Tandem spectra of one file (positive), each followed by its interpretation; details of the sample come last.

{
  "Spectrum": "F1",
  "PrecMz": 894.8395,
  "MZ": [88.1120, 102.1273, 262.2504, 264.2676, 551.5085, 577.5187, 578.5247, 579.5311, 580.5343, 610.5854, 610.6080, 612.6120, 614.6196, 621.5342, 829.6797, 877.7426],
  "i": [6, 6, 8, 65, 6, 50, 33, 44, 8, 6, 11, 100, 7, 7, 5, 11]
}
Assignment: Tentative composition C56H110NO6+. What was isolated is the M+2 isotope of that ion. Retention 622 s.

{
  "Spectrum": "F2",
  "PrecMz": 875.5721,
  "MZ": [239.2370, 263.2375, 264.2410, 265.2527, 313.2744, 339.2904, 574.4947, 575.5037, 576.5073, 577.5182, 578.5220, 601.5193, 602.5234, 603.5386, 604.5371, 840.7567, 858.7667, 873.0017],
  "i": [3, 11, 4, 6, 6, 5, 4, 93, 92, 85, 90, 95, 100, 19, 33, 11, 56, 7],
  "label": ["", "C18H31O+", "", "C18H33O+", "C19H37O3+", "C21H39O3+", "", "C37H67O4+", "C37H68O4+•", "C37H69O4+", "", "C39H69O4+", "C39H70O4+•", "", "", "", "", ""]
}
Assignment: A weak lead: PI 37:3, C46H83O13P, [M+H]+. The call may need more than this one scan. Retention 623 s.

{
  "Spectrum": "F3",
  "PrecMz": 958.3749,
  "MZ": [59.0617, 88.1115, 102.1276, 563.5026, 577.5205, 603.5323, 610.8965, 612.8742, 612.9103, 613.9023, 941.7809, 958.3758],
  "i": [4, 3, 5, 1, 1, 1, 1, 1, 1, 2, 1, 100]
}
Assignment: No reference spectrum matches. Formula: undetermined. Fragments with one fitting formula: 102.1276 C6H16N+, 88.1115 C5H14N+. Retention 627 s.

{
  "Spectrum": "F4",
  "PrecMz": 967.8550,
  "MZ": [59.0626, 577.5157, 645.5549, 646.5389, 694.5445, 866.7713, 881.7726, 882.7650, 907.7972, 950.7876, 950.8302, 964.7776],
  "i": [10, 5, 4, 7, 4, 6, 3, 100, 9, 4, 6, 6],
  "label": ["", "", "C40H73N2O4+", "C40H72NO5+", "", "C60H100NO2+", "", "C60H100NO3+ (loss of CH11NO3)", "", "", "", ""]
}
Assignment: Tentative composition C61H111N2O6+. Another ion of the same compound would help confirm this. Retention 632 s.

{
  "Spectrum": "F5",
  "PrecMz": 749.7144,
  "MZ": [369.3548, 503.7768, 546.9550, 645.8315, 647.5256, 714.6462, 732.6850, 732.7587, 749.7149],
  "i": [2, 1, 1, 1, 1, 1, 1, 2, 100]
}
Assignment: Tentative composition C50H94NaO2+. Another ion of the same compound would help confirm this. Retention 685 s.

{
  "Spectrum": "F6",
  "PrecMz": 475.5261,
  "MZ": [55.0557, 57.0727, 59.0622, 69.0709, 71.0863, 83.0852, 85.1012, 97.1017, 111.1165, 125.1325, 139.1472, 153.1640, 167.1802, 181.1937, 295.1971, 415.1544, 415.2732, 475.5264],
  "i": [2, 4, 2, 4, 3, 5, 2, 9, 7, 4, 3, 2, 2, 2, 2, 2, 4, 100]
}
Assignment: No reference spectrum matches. Formula: undetermined. Fragments with one fitting formula: 167.1802 C12H23+, 153.1640 C11H21+, 139.1472 C10H19+, 125.1325 C9H17+, 111.1165 C8H15+, 97.1017 C7H13+, 85.1012 C6H13+, 83.0852 C6H11+, 71.0863 C5H11+, 69.0709 C5H9+. Retention 715 s.

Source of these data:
Sample origin: Homo sapiens
Neuropathy: Neuropathy
Method: reversed-phase LC-MS QTOF positive mode
Material: plasma
Clinical group: Diabetic
Title: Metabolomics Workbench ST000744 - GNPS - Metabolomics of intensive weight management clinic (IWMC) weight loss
